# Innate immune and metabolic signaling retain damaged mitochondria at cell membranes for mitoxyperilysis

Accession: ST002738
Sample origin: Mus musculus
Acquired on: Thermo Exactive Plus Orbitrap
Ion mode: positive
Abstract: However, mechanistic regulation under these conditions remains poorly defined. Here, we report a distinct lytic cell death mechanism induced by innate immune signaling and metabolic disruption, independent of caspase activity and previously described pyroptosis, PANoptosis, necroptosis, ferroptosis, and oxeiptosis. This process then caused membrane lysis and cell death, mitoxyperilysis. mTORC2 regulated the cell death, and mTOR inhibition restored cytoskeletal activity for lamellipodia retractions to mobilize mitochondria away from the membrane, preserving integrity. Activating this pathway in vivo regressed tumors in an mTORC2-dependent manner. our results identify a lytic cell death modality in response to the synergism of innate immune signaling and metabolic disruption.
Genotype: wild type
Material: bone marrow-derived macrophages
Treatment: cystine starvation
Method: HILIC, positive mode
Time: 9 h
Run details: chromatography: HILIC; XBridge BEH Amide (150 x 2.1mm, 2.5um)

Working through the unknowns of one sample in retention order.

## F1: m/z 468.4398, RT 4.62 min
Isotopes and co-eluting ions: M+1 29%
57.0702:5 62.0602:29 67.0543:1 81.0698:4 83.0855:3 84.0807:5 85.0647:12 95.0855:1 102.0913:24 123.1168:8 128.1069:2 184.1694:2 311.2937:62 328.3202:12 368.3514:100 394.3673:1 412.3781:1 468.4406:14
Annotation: [M+H]+ of C29H57NO3; probably CCCCCCCCCCCCCCCCCC(=O)OCCN1C(C)(C)CC(O)CC1(C)C or a near isomer. Likely class: Fatty Acyls.
Fragment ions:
- 57.0702 = C4H9+
- 62.0602 = C2H8NO+
- 81.0698 = C6H9+
- 84.0807 = C5H10N+
- 85.0647 = C5H9O+
- 102.0913 = C5H12NO+
- 123.1168 = C9H15+
- 311.2937 = C20H39O2+
- 328.3202 = C20H42NO2+
- 368.3514 = C23H46NO2+
- 468.4406 = precursor
Chance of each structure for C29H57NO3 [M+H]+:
- 0.72 CCCCCCCCCCCCCCCCCC(=O)OCCN1C(C)(C)CC(O)CC1(C)C
- 0.28 other

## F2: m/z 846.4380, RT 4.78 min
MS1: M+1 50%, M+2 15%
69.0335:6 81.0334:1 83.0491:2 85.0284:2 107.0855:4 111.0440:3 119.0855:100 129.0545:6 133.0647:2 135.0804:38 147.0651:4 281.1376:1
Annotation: Fragments with one fitting formula: 135.0804 C9H11O+, 129.0545 C6H9O3+, 119.0855 C9H11+, 69.0335 C4H5O+. No confident formula. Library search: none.

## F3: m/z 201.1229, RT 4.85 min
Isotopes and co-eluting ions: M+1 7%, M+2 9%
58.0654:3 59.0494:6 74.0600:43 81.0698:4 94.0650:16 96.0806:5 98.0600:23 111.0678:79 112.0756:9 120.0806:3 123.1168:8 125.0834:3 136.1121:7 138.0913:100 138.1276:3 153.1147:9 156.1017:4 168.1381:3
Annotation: Tentative composition C9H17N2O3+.
Fragment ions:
- 59.0494 = C3H7O+
- 74.0600 = C3H8NO+
- 94.0650 = C6H8N+
- 96.0806 = C6H10N+
- 98.0600 = C5H8NO+
- 112.0756 = C6H10NO+
- 138.0913 = C8H12NO+
- 156.1017 = C8H14NO2+

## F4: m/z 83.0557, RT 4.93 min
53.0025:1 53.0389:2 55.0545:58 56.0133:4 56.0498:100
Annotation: No confident formula. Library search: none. The spectrum may be mixed.

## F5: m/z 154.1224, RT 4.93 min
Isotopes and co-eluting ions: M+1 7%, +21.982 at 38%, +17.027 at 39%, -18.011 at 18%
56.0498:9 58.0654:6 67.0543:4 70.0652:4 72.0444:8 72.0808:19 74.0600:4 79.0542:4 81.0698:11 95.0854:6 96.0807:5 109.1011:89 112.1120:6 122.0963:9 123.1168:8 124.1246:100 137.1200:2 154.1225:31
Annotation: Tentative composition C9H16NO+.
Fragment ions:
- 56.0498 = C3H6N+
- 58.0654 = C3H8N+
- 67.0543 = C5H7+
- 72.0444 = C3H6NO+
- 72.0808 = C4H10N+
- 81.0698 = C6H9+
- 95.0854 = C7H11+
- 96.0807 = C6H10N+
- 109.1011 = C8H13+
- 112.1120 = C7H14N+
- 122.0963 = C8H12N+
- 154.1225 = precursor

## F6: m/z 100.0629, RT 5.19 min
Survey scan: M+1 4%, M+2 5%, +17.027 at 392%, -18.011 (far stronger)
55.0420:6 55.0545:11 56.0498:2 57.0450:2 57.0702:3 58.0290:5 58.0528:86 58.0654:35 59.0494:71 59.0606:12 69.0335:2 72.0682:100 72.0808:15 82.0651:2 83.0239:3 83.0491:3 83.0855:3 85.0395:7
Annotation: Neutral losses: CO to 72.0682, C2H2O to 58.0528. Fragments with one fitting formula: 85.0395 C3H5N2O+, 59.0606 C2H7N2+, 59.0494 C3H7O+, 58.0654 C3H8N+, 58.0290 C2H4NO+, 55.0545 C4H7+. No confident formula. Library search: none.

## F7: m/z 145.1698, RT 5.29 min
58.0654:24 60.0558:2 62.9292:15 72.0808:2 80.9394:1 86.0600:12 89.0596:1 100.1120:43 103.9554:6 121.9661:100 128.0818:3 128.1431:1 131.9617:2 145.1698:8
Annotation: Tentative composition C8H21N2+. This spectrum alone may not be enough to confirm it. Some main peaks are unassigned, so the spectrum may be mixed. The spectrum may be mixed.

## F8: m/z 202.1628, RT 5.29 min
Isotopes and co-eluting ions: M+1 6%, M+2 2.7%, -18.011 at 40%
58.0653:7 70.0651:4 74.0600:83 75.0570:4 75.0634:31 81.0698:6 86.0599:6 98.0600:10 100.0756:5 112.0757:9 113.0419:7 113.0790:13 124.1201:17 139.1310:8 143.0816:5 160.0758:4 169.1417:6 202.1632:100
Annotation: Likely N-(1-hydroxy-2,2,6,6-tetramethylpiperidin-4-yl)formamide, CC1(C)CC(NC=O)CC(C)(C)N1O (C10H20N2O2, [M+H]+). What was isolated is the M+1 isotope of that ion.

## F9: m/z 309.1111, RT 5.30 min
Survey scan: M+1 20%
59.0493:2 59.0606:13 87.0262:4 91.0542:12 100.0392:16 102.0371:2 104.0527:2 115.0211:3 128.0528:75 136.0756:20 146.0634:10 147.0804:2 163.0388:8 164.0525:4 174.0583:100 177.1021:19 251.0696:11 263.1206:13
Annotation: Fragments with one fitting formula: 136.0756 C8H10NO+, 100.0392 C4H6NO2+, 91.0542 C7H7+, 59.0606 C2H7N2+. Possible markers: 136.0756 (tyrosine immonium). Ranked ion formulas (unconfirmed): C11H21N2O6S+ 0.14. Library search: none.

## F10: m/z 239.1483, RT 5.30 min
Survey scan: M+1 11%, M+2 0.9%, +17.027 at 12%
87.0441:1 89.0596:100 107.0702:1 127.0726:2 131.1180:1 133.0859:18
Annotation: Likely pentaethylene glycol, OCCOCCOCCOCCOCCO (C10H22O6, [M+H]+). Likely class: Organooxygen compounds.
Fragment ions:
- 89.0596 = C4H9O2+ from *CCOCCO
- 133.0859 = C6H13O3+ from *CCOCCOCCO
Chance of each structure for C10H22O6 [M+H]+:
- 0.89 pentaethylene glycol, OCCOCCOCCOCCOCCO
- 0.11 other

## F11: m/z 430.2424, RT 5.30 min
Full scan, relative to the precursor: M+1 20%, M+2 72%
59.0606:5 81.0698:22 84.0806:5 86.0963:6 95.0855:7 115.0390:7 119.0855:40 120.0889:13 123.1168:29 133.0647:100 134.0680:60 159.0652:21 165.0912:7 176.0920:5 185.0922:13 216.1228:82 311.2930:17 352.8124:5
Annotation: Fragments with one fitting formula: 123.1168 C9H15+, 119.0855 C9H11+, 115.0390 C5H7O3+, 95.0855 C7H11+, 86.0963 C5H12N+, 84.0806 C5H10N+, 81.0698 C6H9+, 59.0606 C2H7N2+. No confident formula. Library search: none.

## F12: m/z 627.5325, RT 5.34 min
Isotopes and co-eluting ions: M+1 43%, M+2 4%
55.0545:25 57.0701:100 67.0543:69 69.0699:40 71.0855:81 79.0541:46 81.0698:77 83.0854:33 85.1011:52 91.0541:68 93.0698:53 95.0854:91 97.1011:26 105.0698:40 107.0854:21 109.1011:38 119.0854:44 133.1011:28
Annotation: Tentative composition C41H71O4+.
Fragment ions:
- 55.0545 = C4H7+
- 57.0701 = C4H9+
- 67.0543 = C5H7+
- 69.0699 = C5H9+
- 71.0855 = C5H11+
- 79.0541 = C6H7+
- 81.0698 = C6H9+
- 83.0854 = C6H11+
- 85.1011 = C6H13+
- 91.0541 = C7H7+
- 93.0698 = C7H9+
- 95.0854 = C7H11+
- 97.1011 = C7H13+
- 105.0698 = C8H9+
- 107.0854 = C8H11+
- 109.1011 = C8H13+
- 119.0854 = C9H11+
- 133.1011 = C10H13+

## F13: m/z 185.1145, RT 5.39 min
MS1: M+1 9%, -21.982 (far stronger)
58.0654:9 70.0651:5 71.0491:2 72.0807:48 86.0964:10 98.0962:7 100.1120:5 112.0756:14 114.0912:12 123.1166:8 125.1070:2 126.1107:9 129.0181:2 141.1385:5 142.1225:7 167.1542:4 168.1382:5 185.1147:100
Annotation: Fragments with one fitting formula: 114.0912 C6H12NO+, 112.0756 C6H10NO+. No confident formula. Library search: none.

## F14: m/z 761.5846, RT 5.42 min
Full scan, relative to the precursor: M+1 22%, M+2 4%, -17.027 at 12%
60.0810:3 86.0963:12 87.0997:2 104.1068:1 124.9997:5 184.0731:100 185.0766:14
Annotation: Likely the lipid PC 34:1 (C42H82NO8P, [M+H]+). What was isolated is the M+1 isotope of that ion.

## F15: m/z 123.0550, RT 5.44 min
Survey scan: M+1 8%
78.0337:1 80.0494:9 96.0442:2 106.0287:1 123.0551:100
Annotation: Likely Nicotinamide, NC(=O)c1cccnc1 (C6H6N2O, [M+H]+). Likely class: Pyridines and derivatives.
Fragment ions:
- 78.0337 = C5H4N+
- 80.0494 = C5H6N+
- 96.0442 = C5H6NO+
- 106.0287 = C6H4NO+
- 123.0551 = precursor
Chance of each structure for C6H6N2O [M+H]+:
- 0.76 Nicotinamide, NC(=O)c1cccnc1
- 0.24 other

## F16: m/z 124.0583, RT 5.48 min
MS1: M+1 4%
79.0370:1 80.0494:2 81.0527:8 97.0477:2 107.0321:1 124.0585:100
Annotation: The ion is C6H7N2O+. What was isolated is the M+1 isotope of that ion.

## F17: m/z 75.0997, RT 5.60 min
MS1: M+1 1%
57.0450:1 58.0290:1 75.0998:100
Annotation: Tentative composition C4H12N+. What was isolated is the M+1 isotope of that ion.

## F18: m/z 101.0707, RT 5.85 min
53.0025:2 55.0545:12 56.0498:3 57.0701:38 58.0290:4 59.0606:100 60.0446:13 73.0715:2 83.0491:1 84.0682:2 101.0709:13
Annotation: C4H9N2O+; most likely C4H8N2O as [M+H]+. No structure assigned. The spectrum may be mixed.
Fragment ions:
- 58.0290 = C2H4NO+
- 59.0606 = C2H7N2+
- 60.0446 = C2H6NO+
- 101.0709 = precursor

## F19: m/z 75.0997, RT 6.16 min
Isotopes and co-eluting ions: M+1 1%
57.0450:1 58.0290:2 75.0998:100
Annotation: Tentative composition C4H12N+. What was isolated is the M+1 isotope of that ion.

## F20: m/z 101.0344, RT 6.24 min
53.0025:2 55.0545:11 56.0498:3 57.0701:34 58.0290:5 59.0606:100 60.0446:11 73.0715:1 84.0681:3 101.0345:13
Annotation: No confident formula. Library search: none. The spectrum may be mixed.

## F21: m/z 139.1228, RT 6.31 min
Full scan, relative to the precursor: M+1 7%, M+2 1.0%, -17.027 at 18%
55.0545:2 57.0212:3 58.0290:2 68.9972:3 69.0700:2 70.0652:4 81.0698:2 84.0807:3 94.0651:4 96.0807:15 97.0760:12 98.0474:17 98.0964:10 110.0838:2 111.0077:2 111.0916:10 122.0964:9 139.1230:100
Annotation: The ion is C8H15N2+.
Fragment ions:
- 55.0545 = C4H7+
- 69.0700 = C5H9+
- 70.0652 = C4H8N+
- 81.0698 = C6H9+
- 84.0807 = C5H10N+
- 94.0651 = C6H8N+
- 96.0807 = C6H10N+
- 97.0760 = C5H9N2+
- 98.0964 = C6H12N+
- 111.0916 = C6H11N2+
- 122.0964 = C8H12N+
- 139.1230 = precursor

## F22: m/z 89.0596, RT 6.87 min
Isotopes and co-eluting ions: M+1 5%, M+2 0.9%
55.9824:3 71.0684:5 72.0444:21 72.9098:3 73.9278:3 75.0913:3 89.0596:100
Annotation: Tentative composition C4H9O2+. May be an in-source fragment.

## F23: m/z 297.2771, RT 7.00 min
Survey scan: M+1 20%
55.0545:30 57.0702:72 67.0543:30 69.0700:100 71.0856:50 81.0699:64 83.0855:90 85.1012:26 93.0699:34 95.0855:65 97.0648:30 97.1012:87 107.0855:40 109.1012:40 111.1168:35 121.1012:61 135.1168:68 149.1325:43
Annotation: Tentatively the lipid FA 18:1 methyl ester (C19H36O2, [M+H]+).
Fragment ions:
- 55.0545 = C4H7+
- 57.0702 = C4H9+
- 67.0543 = C5H7+
- 69.0700 = C5H9+
- 71.0856 = C5H11+
- 81.0699 = C6H9+
- 83.0855 = C6H11+
- 85.1012 = C6H13+
- 93.0699 = C7H9+
- 95.0855 = C7H11+
- 97.0648 = C6H9O+
- 97.1012 = C7H13+
- 107.0855 = C8H11+
- 109.1012 = C8H13+
- 111.1168 = C8H15+
- 121.1012 = C9H13+
- 135.1168 = C10H15+
- 149.1325 = C11H17+

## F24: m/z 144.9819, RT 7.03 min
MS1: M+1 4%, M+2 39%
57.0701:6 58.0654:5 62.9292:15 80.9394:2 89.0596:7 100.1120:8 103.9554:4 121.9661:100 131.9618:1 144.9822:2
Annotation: Tentative composition C5H2N2NaS+. This spectrum alone may not be enough to confirm it. Some main peaks are unassigned, so the spectrum may be mixed.

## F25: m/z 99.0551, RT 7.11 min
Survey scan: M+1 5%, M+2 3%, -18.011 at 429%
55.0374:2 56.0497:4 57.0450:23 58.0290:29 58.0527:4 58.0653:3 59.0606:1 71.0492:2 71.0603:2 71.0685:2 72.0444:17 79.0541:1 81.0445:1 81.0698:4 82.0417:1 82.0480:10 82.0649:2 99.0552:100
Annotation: The ion is C4H7N2O+. This scan alone may not settle the call.
Fragment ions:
- 56.0497 = C3H6N+
- 57.0450 = C2H5N2+
- 58.0290 = C2H4NO+
- 71.0603 = C3H7N2+
- 72.0444 = C3H6NO+
- 99.0552 = precursor
